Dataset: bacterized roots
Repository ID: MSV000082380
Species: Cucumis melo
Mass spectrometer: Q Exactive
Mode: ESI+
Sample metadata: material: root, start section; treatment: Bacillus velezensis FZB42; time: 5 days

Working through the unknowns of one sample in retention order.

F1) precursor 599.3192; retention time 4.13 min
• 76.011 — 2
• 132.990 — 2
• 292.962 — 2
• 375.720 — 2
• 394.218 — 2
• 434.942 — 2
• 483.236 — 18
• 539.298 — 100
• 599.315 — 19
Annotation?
Losses from the precursor: C2H4O2 to 539.298. Likely Oleandrin, COC1CC(OC2CCC3(C)C(CCC4C3CCC3(C)C(C5=CC(=O)OC5)C(OC(C)=O)CC43O)C2)OC(C)C1O (C32H48O9, [M+Na]+). Class: Steroids and steroid derivatives.
Candidates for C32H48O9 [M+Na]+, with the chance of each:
  Oleandrin, COC1CC(OC2CCC3(C)C(CCC4C3CCC3(C)C(C5=CC(=O)OC5)C(OC(C)=O)CC43O)C2)OC(C)C1O (0.75)
  CC(=O)OC(C)(C)C=CC(=O)C(C)(O)C1C(O)CC2(C)C3C(O)C=C4C(CC(O)C(O)C4(C)C)C3(C)C(=O)CC12C (0.07)
  none of these (0.18)

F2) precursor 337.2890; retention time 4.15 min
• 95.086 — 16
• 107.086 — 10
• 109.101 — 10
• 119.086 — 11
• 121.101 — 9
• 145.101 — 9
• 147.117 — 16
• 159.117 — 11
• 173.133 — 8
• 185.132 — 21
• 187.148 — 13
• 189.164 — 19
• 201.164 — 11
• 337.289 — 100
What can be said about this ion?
Assigned ions: 189.164 C14H21+, 185.132 C14H17+, 147.117 C11H15+, 95.086 C7H11+. Tentative composition C25H37+.

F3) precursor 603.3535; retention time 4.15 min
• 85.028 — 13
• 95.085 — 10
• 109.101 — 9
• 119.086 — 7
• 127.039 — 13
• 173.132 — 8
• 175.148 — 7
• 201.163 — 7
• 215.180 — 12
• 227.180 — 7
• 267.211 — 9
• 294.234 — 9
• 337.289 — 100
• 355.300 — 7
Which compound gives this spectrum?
Ranked ion formulas (unconfirmed): C34H51O9+ 0.76. If right, neutral C34H50O9, [M+H]+. Assuming C34H51O9+: peaks explained: 337.289 C25H37+, 85.028 C4H5O2+. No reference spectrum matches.

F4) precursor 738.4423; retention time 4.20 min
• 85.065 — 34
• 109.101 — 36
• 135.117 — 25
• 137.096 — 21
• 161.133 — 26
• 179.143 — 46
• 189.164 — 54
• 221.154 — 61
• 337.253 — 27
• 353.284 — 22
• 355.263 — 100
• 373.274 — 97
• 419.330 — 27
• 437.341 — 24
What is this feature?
Small ions: 161.133 C12H17+, 137.096 C9H13O+, 135.117 C10H15+, 109.101 C8H13+, 85.065 C5H9O+. Ranked ion formulas (unconfirmed): C39H64NO12+ 0.62. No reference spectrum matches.

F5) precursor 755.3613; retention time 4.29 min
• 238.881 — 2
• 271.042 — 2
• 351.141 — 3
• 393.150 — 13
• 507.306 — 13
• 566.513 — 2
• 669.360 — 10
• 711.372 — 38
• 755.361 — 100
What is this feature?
Losses from the precursor: CO2 to 711.372, C3H2O3 to 669.360. Main product ions: 711.372 C38H56NaO11+, 507.306 C30H44NaO5+, 393.150 C27H21O3+. C39H56NaO13+; most likely C39H56O13 as [M+Na]+. No structure assigned.
Candidates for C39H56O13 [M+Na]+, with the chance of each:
  CC(C)=CC1CC(C)(O)C2C(CC3(C)C4CC=C5C(CC(OC6OC(COC(=O)CC(=O)O)C(O)C(O)C6O)C(=O)C5(C)C)C4(C)C(=O)CC23C)O1 (in silico) (0.12)
  none of these (0.88)

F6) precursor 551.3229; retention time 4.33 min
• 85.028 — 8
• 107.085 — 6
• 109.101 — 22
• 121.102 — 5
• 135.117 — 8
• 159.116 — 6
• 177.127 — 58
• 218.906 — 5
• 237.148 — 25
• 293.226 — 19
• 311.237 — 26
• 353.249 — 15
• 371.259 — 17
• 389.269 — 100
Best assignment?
Losses from the precursor: C6H10O5 to 389.269, C6H12O6 to 371.259. Ranked ion formulas (unconfirmed): C30H47O9+ 0.75. Assuming C30H47O9+: fragments: 389.269 C24H37O4+, 311.237 C22H31O+, 177.127 C12H17O+. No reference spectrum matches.

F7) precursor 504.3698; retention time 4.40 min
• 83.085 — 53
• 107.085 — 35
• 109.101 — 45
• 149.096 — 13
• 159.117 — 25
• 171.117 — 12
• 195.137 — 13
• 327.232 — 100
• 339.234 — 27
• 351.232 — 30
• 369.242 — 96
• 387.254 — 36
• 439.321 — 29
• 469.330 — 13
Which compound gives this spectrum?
Main product ions: 327.232 C22H31O2+, 83.085 C6H11+. Tentative composition C30H50NO5+.

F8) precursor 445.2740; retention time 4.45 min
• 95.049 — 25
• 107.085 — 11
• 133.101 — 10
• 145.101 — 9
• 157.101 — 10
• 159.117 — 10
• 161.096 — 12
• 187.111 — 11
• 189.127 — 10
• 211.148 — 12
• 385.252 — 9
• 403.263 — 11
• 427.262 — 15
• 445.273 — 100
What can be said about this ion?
Losses from the precursor: C2H2O to 403.263, C2H4O2 to 385.252. Tentative composition C30H37O3+. This scan alone may not settle the call.

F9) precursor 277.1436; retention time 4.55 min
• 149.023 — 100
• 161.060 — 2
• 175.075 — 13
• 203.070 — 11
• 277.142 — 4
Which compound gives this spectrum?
Main product ions: 203.070 C12H11O3+, 175.075 C11H11O2+, 149.023 C8H5O3+. C16H21O4+; most likely C16H20O4 as [M+H]+. No structure assigned.

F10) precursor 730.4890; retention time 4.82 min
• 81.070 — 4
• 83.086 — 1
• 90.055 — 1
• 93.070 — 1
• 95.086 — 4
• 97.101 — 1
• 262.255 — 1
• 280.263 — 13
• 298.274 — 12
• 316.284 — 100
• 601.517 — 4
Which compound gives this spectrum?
Ranked ion formulas (unconfirmed): C42H68NO9+ 0.77. If right, neutral C42H67NO9, [M+H]+. Assuming C42H68NO9+: fragment formulas: 316.284 C18H38NO3+, 298.274 C18H36NO2+, 280.263 C18H34NO+. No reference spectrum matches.

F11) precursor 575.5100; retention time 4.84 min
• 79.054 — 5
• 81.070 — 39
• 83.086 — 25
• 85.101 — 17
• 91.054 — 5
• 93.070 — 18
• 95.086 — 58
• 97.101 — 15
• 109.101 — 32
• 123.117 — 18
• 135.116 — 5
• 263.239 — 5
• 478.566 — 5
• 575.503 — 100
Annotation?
Small ions: 123.117 C9H15+, 109.101 C8H13+, 97.101 C7H13+, 95.086 C7H11+, 93.070 C7H9+, 85.101 C6H13+, 83.086 C6H11+, 81.070 C6H9+. Formula: undetermined. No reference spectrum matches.

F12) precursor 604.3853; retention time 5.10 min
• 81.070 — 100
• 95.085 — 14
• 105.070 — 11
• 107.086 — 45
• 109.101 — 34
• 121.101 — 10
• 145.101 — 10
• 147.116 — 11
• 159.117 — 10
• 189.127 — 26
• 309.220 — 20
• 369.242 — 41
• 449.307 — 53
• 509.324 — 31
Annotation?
Fragment formulas: 369.242 C24H33O3+, 189.127 C13H17O+, 109.101 C8H13+, 107.086 C8H11+, 95.085 C7H11+, 81.070 C6H9+. Tentative composition C34H54NO8+.

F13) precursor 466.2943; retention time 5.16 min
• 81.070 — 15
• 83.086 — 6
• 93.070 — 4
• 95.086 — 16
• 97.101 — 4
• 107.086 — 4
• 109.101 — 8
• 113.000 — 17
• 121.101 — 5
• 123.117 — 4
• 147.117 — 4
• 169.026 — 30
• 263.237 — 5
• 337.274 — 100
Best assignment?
Assigned ions: 337.274 C21H37O3+, 169.026 C4H10O5P+. Tentatively CCCCCC=CCC=CCCCCCCCC(=O)OCC(O)COP(=O)(O)OC or a related isomer (C22H41O7P, [M+NH4]+). Class: Glycerophospholipids.
Candidates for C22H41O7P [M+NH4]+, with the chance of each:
  CCCCCC=CCC=CCCCCCCCC(=O)OCC(O)COP(=O)(O)OC (0.52)
  CCCCCC=CCC=CCCCCCCCC(=O)OC(CO)COP(=O)(O)OC (in silico) (0.04)
  none of these (0.44)

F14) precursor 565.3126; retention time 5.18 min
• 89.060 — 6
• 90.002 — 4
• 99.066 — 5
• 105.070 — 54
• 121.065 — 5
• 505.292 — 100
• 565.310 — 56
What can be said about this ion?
Losses from the precursor: C2H4O2 to 505.292. C32H46NaO7+; most likely C32H46O7 as [M+Na]+. No structure assigned. Class: Steroids and steroid derivatives. This ion alone may not settle the call.

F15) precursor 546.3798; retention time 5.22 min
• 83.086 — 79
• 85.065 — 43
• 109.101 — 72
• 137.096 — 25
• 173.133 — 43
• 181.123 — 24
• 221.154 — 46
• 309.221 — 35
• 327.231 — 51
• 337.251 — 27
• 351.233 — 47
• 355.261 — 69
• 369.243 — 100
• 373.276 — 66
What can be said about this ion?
C32H52NO6+; most likely C32H48O6 as [M+NH4]+. No structure assigned. Class: Steroids and steroid derivatives.

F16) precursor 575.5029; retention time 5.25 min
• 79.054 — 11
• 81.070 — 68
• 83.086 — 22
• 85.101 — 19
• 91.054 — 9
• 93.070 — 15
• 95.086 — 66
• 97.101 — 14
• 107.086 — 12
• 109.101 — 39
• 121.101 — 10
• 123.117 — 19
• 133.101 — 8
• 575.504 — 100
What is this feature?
Tentative composition C37H67O4+. This spectrum alone may not be enough to confirm it.

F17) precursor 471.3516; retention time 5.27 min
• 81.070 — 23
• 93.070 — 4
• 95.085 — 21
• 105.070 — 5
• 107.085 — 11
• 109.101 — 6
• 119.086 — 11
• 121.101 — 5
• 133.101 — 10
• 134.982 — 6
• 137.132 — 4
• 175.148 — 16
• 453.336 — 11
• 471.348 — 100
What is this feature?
Small ions: 133.101 C10H13+, 119.086 C9H11+, 109.101 C8H13+, 107.085 C8H11+, 105.070 C8H9+, 95.085 C7H11+, 93.070 C7H9+, 81.070 C6H9+. Formula: undetermined. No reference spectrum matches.

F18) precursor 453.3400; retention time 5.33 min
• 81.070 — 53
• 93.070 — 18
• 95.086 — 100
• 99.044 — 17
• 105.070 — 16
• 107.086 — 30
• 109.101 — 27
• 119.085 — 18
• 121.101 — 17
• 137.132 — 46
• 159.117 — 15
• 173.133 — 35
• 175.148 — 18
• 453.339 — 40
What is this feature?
Small ions: 173.133 C13H17+, 137.132 C10H17+, 119.085 C9H11+, 109.101 C8H13+, 107.086 C8H11+, 95.086 C7H11+, 93.070 C7H9+, 81.070 C6H9+. Ranked ion formulas (unconfirmed): C27H49O3S+ 0.31. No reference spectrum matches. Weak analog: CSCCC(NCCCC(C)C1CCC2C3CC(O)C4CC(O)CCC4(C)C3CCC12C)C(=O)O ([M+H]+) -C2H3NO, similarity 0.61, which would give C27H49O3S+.

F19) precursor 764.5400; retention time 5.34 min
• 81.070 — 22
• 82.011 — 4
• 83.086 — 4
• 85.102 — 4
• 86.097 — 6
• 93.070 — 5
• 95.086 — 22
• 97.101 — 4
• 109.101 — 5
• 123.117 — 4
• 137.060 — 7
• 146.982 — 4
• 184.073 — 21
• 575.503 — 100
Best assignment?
Assigned ions: 575.503 C37H67O4+, 95.086 C7H11+. Tentative composition C40H79NO10P+. Class: Glycerophospholipids.

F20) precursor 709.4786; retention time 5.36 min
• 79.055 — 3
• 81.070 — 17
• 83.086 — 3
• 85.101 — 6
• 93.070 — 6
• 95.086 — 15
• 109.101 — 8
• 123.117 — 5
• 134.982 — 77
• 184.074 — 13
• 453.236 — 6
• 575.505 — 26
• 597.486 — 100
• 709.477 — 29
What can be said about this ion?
Fragment formulas: 575.505 C37H67O4+, 134.982 CH5NaO4P+, 81.070 C6H9+. C38H71NaO8P+; most likely C38H71O8P as [M+Na]+. No structure assigned. Class: Glycerophospholipids.
Candidates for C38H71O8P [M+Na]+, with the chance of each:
  CCCCCC=CCC=CCCCCCCCC(=O)OC(COC(=O)CCCCCCCCCCCCCCC)COP(=O)(O)OC (0.30)
  CCCCCC=CCC=CCCCCCCCC(=O)OCC(COP(=O)(O)OC)OC(=O)CCCCCCCCCCCCCCC (in silico) (0.05)
  CCCCCCC=CCC=CCCCCCCCC(=O)OC(COC(=O)CCCCCCCCCCCCCC)COP(=O)(O)OC (0.04)
  CCCCCC=CCC=CCCCCCCCCCC(=O)OC(COC(=O)CCCCCCCCCCCCC)COP(=O)(O)OC (0.03)
  none of these (0.58)

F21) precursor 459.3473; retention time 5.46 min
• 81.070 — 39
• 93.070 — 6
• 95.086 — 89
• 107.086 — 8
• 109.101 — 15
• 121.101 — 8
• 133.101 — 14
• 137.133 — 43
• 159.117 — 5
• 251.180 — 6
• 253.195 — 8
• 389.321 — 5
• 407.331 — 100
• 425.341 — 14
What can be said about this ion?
Fragment formulas: 137.133 C10H17+, 109.101 C8H13+, 95.086 C7H11+, 81.070 C6H9+. Composition C29H47O4+; not identified further. Class: Steroids and steroid derivatives.

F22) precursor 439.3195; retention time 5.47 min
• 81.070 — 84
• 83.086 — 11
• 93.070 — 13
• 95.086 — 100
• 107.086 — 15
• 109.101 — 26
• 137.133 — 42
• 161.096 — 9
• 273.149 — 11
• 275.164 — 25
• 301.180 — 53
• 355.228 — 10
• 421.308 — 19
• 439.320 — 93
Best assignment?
Losses from the precursor: H2O to 421.308. Composition C29H43O3+; not identified further. This scan alone may not settle the call.

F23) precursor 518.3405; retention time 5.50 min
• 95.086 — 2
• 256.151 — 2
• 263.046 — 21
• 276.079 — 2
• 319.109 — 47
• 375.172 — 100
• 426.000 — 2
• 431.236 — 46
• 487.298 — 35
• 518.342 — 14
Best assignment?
Losses from the precursor: CH5N to 487.298. Ranked ion formulas (unconfirmed): C30H49NO4P+ 0.25. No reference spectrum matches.

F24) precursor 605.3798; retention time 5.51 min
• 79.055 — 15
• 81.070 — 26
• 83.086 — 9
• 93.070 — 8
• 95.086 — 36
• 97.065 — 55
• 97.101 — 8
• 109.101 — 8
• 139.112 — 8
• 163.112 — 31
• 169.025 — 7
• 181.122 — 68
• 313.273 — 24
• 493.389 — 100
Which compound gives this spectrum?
Small ions: 163.112 C11H15O+, 139.112 C9H15O+, 97.101 C7H13+, 97.065 C6H9O+, 95.086 C7H11+, 83.086 C6H11+, 81.070 C6H9+, 79.055 C6H7+. Ranked ion formulas (unconfirmed): C33H53N2O8+ 0.38; C31H58O9P+ 0.08. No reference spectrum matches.

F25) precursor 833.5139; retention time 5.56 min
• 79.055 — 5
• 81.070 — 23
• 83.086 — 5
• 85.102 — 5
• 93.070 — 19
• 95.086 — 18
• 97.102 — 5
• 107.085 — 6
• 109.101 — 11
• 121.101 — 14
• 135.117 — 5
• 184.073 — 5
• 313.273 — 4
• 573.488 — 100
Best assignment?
Fragments: 573.488 C37H65O4+, 81.070 C6H9+. Tentatively the lipid PI 34:3 (C43H77O13P, [M+H]+).

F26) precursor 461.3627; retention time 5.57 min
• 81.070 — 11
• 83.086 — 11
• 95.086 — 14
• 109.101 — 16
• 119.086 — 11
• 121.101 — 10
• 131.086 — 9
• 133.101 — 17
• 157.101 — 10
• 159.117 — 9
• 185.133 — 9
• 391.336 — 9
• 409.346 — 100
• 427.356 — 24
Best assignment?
Fragments: 133.101 C10H13+, 109.101 C8H13+, 95.086 C7H11+, 83.086 C6H11+. Composition C29H49O4+; not identified further.

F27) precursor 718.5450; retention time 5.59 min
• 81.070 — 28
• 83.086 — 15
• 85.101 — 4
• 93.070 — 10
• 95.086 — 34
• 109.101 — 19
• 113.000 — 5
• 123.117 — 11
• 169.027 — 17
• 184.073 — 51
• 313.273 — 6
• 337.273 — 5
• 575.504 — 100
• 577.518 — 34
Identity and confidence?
Small ions: 123.117 C9H15+, 109.101 C8H13+, 95.086 C7H11+, 93.070 C7H9+, 83.086 C6H11+, 81.070 C6H9+. Formula: undetermined. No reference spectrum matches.

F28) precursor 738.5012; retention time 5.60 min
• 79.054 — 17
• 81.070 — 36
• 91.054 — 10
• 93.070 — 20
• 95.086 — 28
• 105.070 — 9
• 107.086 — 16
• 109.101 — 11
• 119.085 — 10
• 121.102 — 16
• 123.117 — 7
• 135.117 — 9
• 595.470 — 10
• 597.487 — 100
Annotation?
Small ions: 119.085 C9H11+, 109.101 C8H13+, 107.086 C8H11+, 95.086 C7H11+, 93.070 C7H9+, 91.054 C7H7+, 81.070 C6H9+, 79.054 C6H7+. Formula: undetermined. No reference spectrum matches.

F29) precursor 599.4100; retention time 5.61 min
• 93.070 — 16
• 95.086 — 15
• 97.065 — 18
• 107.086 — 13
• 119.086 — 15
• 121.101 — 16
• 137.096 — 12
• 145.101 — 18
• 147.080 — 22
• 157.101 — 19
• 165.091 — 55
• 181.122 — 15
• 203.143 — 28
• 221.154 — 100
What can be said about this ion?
Peaks explained: 221.154 C14H21O2+, 203.143 C14H19O+, 165.091 C10H13O2+, 157.101 C12H13+, 147.080 C10H11O+, 145.101 C11H13+. Tentative composition C40H55O4+.
